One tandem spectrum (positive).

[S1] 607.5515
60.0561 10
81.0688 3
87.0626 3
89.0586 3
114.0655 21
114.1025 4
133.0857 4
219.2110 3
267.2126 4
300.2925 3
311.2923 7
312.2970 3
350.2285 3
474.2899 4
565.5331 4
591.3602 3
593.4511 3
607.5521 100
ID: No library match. No formula scored well. Low-mass fragments fit 114.0655 C4H8N3O+. RT = 8.4 min

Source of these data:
Sample origin: Tunicata
Acquired on: 6545 Q-TOF LC/MS
Preparation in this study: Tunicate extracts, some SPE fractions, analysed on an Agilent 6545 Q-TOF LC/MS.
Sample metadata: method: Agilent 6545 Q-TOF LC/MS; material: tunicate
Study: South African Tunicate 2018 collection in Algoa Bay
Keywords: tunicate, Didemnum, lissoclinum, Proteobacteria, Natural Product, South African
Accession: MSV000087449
